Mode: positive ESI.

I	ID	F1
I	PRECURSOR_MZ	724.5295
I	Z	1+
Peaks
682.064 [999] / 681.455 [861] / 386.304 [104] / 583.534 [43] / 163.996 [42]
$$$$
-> Composition C39H76NNaO7P+; not identified further. A better scan would help confirm this. Some main peaks are unassigned, so the spectrum may be mixed. tR 1323 s.

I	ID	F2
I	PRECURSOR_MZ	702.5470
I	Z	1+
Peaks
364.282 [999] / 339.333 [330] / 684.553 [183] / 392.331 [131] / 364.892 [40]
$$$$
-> Composition C39H77NO7P+; not identified further. A better scan would help confirm this. tR 1321 s.

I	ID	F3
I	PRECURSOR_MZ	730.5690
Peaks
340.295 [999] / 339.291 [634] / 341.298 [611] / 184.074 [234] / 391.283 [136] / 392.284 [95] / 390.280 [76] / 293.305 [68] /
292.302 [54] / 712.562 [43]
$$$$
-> Best ion formula, uncertain: C41H79NO7P+. What was isolated is the M+2 isotope of that ion. Estimated probability 0.60. tR 1322 s.

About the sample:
Organism or sample type: Homo sapiens
MS platform: LTQ Orbitrap Velos
Preparation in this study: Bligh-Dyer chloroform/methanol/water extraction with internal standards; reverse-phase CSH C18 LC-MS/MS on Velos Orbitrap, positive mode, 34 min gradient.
Time: 48 h
Material: cells
Strain: HEK293T
Treatment: empty vector control (PLVX)
Project: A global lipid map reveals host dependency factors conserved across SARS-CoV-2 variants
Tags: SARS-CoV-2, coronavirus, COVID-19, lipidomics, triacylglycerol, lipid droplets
